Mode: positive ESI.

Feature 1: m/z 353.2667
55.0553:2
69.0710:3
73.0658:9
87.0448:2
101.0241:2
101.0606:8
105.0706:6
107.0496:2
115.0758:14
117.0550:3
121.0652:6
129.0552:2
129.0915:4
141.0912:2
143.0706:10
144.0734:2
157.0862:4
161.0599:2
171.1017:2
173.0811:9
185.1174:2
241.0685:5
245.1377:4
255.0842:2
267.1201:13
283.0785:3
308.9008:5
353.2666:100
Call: Fragments with one fitting formula: 117.0550 C5H9O3+, 105.0706 C8H9+, 101.0606 C5H9O2+, 101.0241 C4H5O3+, 87.0448 C4H7O2+, 73.0658 C4H9O+, 69.0710 C5H9+, 55.0553 C4H7+. No formula scored well. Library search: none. RT = 415 s

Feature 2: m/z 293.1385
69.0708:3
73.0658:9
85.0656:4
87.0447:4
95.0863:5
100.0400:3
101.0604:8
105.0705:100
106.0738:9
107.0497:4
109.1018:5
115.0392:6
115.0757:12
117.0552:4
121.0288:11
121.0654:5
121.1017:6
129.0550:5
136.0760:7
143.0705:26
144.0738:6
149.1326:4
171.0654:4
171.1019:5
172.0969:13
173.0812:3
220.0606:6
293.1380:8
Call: Likely formula C16H20O5 ([M+H]+, ion C16H21O5+). Confidence 0.71. RT = 415 s.
Assigned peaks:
  m/z 293.1380 precursor
  m/z 171.1019 C9H15O3+ (C7H6O2 lost)
  m/z 129.0550 C6H9O3+ (C10H12O2 lost)
  m/z 121.1017 C9H13+ (C7H8O5 lost)
  m/z 121.0654 C8H9O+ (C8H12O4 lost)
  m/z 121.0288 C7H5O2+ (C9H16O3 lost)
  m/z 115.0757 C6H11O2+ (C10H10O3 lost)
  m/z 115.0392 C5H7O3+ (C11H14O2 lost)
  m/z 109.1018 C8H13+ (C8H8O5 lost)
  m/z 105.0705 C8H9+ (C8H12O5 lost)
  m/z 101.0604 C5H9O2+ (C11H12O3 lost)
  m/z 95.0863 C7H11+ (C9H10O5 lost)
  m/z 73.0658 C4H9O+

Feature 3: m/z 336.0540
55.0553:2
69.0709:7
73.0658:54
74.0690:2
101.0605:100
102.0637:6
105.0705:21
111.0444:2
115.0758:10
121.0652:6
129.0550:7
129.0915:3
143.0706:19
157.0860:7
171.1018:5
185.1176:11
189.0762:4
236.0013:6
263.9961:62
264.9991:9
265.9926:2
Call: Fragments with one fitting formula: 105.0705 C8H9+, 101.0605 C5H9O2+, 73.0658 C4H9O+, 69.0709 C5H9+. Candidate ion formulas, none certain: C15H14NO6S+ (79% of fragment height). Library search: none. RT = 416 s

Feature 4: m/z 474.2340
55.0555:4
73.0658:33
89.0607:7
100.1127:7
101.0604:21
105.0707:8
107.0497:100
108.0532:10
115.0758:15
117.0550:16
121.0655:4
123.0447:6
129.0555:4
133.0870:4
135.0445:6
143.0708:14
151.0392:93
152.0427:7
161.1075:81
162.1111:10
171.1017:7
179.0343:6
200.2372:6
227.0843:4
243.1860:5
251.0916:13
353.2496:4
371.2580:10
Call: Fragments with one fitting formula: 161.1075 C10H13N2+, 117.0550 C5H9O3+, 105.0707 C8H9+, 101.0604 C5H9O2+, 100.1127 C6H14N+, 89.0607 C4H9O2+, 73.0658 C4H9O+. No formula scored well. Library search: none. RT = 416 s

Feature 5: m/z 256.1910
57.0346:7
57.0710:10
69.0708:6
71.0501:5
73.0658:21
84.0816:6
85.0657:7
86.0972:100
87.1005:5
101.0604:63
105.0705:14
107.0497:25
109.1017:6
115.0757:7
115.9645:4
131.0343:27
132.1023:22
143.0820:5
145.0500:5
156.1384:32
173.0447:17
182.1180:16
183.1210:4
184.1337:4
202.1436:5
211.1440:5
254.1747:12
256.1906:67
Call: Likely formula C14H25NO3 ([M+H]+, ion C14H26NO3+). Likely class: Carboxylic acids and derivatives. Confidence 0.72. RT = 416 s.
Assigned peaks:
  m/z 256.1906 precursor
  m/z 202.1436 C10H20NO3+ (C4H6 lost)
  m/z 182.1180 C10H16NO2+ (C4H10O lost)
  m/z 156.1384 C9H18NO+ (C5H8O2 lost)
  m/z 132.1023 C6H14NO2+ (C8H12O lost)
  m/z 115.0757 C6H11O2+ (C8H15NO lost)
  m/z 109.1017 C8H13+ (C6H13NO3 lost)
  m/z 107.0497 C7H7O+ (C7H19NO2 lost)
  m/z 105.0705 C8H9+ (C6H17NO3 lost)
  m/z 101.0604 C5H9O2+ (C9H17NO lost)
  m/z 86.0972 C5H12N+ (C9H14O3 lost)
  m/z 85.0657 C5H9O+ (C9H17NO2 lost)
  m/z 84.0816 C5H10N+ (C9H16O3 lost)
  m/z 73.0658 C4H9O+ (C10H17NO2 lost)
  m/z 71.0501 C4H7O+ (C10H19NO2 lost)
  m/z 69.0708 C5H9+ (C9H17NO3 lost)
  m/z 57.0710 C4H9+ (C10H17NO3 lost)
  m/z 57.0346 C3H5O+ (C11H21NO2 lost)

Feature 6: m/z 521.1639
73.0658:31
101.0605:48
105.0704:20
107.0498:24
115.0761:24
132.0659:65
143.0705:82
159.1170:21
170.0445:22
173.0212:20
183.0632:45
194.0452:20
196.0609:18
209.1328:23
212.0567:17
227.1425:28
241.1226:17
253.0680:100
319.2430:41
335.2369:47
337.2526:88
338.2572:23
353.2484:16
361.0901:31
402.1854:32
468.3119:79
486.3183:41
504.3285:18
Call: Fragments with one fitting formula: 159.1170 C12H15+, 132.0659 C5H10NO3+, 115.0761 C6H11O2+, 105.0704 C8H9+, 101.0605 C5H9O2+, 73.0658 C4H9O+. No formula scored well. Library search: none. RT = 417 s

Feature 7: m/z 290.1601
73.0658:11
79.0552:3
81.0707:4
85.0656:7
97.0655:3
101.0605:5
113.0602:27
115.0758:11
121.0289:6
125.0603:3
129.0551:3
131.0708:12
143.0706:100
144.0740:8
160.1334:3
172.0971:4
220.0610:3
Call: Likely formula C13H20O6 ([M+NH4]+, ion C13H24NO6+). Confidence 0.79. RT = 417 s.
Assigned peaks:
  m/z 172.0971 C8H14NO3+ (C5H10O3 lost)
  m/z 131.0708 C6H11O3+ (C7H13NO3 lost)
  m/z 121.0289 C7H5O2+ (C6H19NO4 lost)
  m/z 115.0758 C6H11O2+ (C7H13NO4 lost)
  m/z 113.0602 C6H9O2+ (C7H15NO4 lost)
  m/z 101.0605 C5H9O2+ (C8H15NO4 lost)
  m/z 85.0656 C5H9O+
  m/z 73.0658 C4H9O+

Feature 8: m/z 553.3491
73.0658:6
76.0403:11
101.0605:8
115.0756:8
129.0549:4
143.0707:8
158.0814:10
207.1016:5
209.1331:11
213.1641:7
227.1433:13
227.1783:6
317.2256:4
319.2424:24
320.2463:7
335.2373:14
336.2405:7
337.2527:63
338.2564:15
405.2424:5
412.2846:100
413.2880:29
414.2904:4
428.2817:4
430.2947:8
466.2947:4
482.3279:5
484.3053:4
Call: Ion formula probably C29H49N2O8+. RT = 417 s

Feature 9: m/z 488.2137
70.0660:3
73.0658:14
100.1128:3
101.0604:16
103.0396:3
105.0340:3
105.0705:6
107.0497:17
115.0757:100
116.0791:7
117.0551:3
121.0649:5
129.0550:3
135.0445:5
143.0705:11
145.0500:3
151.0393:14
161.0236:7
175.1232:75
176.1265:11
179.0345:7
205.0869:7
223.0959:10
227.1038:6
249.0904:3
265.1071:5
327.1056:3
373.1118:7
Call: Fragments with one fitting formula: 105.0705 C8H9+, 101.0604 C5H9O2+, 73.0658 C4H9O+. No formula scored well. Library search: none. RT = 418 s

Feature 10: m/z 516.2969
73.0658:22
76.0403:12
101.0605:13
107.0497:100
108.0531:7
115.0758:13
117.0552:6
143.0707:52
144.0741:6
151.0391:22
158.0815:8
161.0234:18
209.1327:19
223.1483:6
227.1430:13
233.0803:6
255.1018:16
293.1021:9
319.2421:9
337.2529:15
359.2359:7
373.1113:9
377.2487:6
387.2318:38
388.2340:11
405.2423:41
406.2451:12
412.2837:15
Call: Fragments with one fitting formula: 117.0552 C5H9O3+, 101.0605 C5H9O2+, 76.0403 C2H6NO2+, 73.0658 C4H9O+. Candidate ion formulas, none certain: C29H42NO7+ (93% of fragment height). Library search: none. RT = 418 s

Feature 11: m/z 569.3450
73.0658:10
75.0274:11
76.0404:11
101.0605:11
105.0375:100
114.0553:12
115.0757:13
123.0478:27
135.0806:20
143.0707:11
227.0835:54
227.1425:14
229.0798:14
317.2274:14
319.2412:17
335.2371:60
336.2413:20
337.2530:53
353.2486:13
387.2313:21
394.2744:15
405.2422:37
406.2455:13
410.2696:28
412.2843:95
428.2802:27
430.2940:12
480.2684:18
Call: Fragments with one fitting formula: 114.0553 C5H8NO2+, 101.0605 C5H9O2+, 76.0404 C2H6NO2+, 73.0658 C4H9O+. No formula scored well. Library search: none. RT = 419 s

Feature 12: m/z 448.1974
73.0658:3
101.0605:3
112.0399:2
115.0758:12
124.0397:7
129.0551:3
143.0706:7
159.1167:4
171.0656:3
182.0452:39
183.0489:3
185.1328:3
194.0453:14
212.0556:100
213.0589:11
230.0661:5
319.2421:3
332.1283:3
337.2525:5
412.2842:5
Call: Candidate ion formulas, none certain: C23H30NO8+ (86% of fragment height). Under C23H30NO8+: fragment formulas: 230.0661 C9H12NO6+, 212.0556 C9H10NO5+, 194.0453 C9H8NO4+, 182.0452 C8H8NO4+, 115.0758 C6H11O2+. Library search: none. RT = 419 s

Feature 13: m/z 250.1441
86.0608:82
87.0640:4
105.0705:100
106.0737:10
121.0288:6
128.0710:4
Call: Ion formula probably C14H20NO3+. Confidence 0.87. RT = 419 s.
Assigned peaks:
  m/z 121.0288 C7H5O2+ (C7H15NO lost)
  m/z 105.0705 C8H9+ (C6H11NO3 lost)
  m/z 86.0608 C4H8NO+ (C10H12O2 lost)

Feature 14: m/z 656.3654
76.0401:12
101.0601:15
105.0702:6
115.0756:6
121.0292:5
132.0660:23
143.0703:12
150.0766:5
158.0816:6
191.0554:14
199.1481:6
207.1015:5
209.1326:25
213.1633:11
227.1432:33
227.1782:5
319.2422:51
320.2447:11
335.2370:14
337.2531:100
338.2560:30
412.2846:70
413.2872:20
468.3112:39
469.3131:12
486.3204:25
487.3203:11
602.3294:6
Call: Fragments with one fitting formula: 132.0660 C5H10NO3+, 105.0702 C8H9+, 76.0401 C2H6NO2+. Candidate ion formulas, none certain: C33H54NO12+ (93% of fragment height). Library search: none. RT = 419 s

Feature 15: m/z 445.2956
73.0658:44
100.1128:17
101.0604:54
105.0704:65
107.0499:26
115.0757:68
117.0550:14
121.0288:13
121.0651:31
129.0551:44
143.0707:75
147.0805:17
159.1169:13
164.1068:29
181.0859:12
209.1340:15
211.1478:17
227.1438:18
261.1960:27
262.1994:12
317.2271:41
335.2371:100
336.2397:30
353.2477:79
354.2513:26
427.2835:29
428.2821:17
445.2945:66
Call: Ion formula probably C27H41O5+. A better scan would help confirm this. Confidence 0.68. RT = 419 s.
Assigned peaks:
  m/z 445.2945 precursor
  m/z 427.2835 C27H39O4+ (H2O lost)
  m/z 353.2477 C24H33O2+ (C3H8O3 lost)
  m/z 335.2371 C24H31O+ (C3H10O4 lost)
  m/z 317.2271 C24H29+ (C3H12O5 lost)
  m/z 227.1438 C16H19O+
  m/z 211.1478 C16H19+
  m/z 209.1340 C16H17+
  m/z 181.0859 C10H13O3+
  m/z 159.1169 C12H15+
  m/z 147.0805 C10H11O+
  m/z 129.0551 C6H9O3+
  m/z 121.0651 C8H9O+
  m/z 121.0288 C7H5O2+
  m/z 117.0550 C5H9O3+
  m/z 115.0757 C6H11O2+
  m/z 107.0499 C7H7O+
  m/z 105.0704 C8H9+
  m/z 101.0604 C5H9O2+
  m/z 73.0658 C4H9O+

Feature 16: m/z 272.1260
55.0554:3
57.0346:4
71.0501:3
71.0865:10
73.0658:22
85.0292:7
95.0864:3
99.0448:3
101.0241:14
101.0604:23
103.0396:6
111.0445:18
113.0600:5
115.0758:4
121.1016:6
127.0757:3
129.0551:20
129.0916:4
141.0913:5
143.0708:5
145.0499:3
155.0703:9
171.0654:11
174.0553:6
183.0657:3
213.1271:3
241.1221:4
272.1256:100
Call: Likely formula C14H19NO3 ([M+Na]+, ion C14H19NNaO3+). This ion alone may not settle the call. Confidence 0.80. RT = 420 s.
Assigned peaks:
  m/z 272.1256 precursor
  m/z 213.1271 C13H18NaO+ (CHNO2 lost)
  m/z 183.0657 C10H10NNaO+•
  m/z 174.0553 C10H8NO2+ (C4H11NaO lost)
  m/z 171.0654 C9H10NNaO+•
  m/z 155.0703 C8H11O3+ (C6H8NNa lost)
  m/z 145.0499 C7H8NNaO+•
  m/z 141.0913 C8H13O2+ (C6H6NNaO lost)
  m/z 129.0916 C7H13O2+ (C7H6NNaO lost)
  m/z 129.0551 C6H9O3+ (C8H10NNa lost)
  m/z 127.0757 C7H11O2+ (C7H8NNaO lost)
  m/z 121.1016 C9H13+ (C5H6NNaO3 lost)
  m/z 115.0758 C6H11O2+ (C8H8NNaO lost)
  m/z 113.0600 C6H9O2+ (C8H10NNaO lost)
  m/z 111.0445 C6H7O2+ (C8H12NNaO lost)
  m/z 103.0396 C4H7O3+ (C10H12NNa lost)
  m/z 101.0604 C5H9O2+ (C9H10NNaO lost)
  m/z 101.0241 C4H5O3+ (C10H14NNa lost)
  m/z 99.0448 C5H7O2+ (C9H12NNaO lost)
  m/z 95.0864 C7H11+ (C7H8NNaO3 lost)
  m/z 85.0292 C4H5O2+ (C10H14NNaO lost)
  m/z 73.0658 C4H9O+ (C10H10NNaO2 lost)
  m/z 71.0865 C5H11+
  m/z 71.0501 C4H7O+
  m/z 57.0346 C3H5O+
  m/z 55.0554 C4H7+

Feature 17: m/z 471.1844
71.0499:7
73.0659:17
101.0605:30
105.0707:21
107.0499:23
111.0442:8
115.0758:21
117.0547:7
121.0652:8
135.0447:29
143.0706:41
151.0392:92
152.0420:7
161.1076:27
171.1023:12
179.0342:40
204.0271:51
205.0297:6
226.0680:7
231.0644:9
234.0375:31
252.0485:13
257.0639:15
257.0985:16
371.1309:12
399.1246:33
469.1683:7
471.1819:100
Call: Fragments with one fitting formula: 161.1076 C10H13N2+, 117.0547 C5H9O3+, 107.0499 C7H7O+, 105.0707 C8H9+, 101.0605 C5H9O2+, 73.0659 C4H9O+, 71.0499 C4H7O+. No formula scored well. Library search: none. RT = 420 s

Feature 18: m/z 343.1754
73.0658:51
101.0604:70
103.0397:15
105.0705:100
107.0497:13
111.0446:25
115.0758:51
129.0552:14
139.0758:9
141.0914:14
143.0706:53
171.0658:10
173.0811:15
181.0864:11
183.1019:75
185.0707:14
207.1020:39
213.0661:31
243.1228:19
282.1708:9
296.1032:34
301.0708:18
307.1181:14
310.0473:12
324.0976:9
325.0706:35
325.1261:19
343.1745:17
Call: Fragments with one fitting formula: 105.0705 C8H9+, 103.0397 C4H7O3+, 101.0604 C5H9O2+, 73.0658 C4H9O+. Candidate ion formulas, none certain: C17H27O7+ (70% of fragment height). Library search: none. RT = 420 s

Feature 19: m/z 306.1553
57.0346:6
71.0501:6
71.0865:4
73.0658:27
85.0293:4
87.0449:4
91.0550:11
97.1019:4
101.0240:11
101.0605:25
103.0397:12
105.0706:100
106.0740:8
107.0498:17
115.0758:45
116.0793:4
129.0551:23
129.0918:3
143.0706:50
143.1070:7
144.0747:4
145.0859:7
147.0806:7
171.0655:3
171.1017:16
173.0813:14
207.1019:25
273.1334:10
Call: Ion formula probably C13H24NO7+. Confidence 0.67. RT = 421 s.
Assigned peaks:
  m/z 207.1019 C12H15O3+ (CH9NO4 lost)
  m/z 173.0813 C8H13O4+ (C5H11NO3 lost)
  m/z 171.1017 C9H15O3+ (C4H9NO4 lost)
  m/z 147.0806 C10H11O+ (C3H13NO6 lost)
  m/z 145.0859 C7H13O3+ (C6H11NO4 lost)
  m/z 143.1070 C8H15O2+ (C5H9NO5 lost)
  m/z 129.0551 C6H9O3+ (C7H15NO4 lost)
  m/z 115.0758 C6H11O2+ (C7H13NO5 lost)
  m/z 107.0498 C7H7O+ (C6H17NO6 lost)
  m/z 105.0706 C8H9+
  m/z 103.0397 C4H7O3+
  m/z 101.0605 C5H9O2+
  m/z 101.0240 C4H5O3+
  m/z 91.0550 C7H7+
  m/z 87.0449 C4H7O2+
  m/z 85.0293 C4H5O2+
  m/z 73.0658 C4H9O+
  m/z 71.0501 C4H7O+
  m/z 57.0346 C3H5O+

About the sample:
Organism or sample type: Fusarium fujikuroi
Mass spectrometer: Q Exactive
Material: culture extract
Treatment: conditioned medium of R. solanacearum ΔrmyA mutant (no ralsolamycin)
Medium: high-nitrogen ICI medium (60 mM NH4NO3)
Project: Fusarium
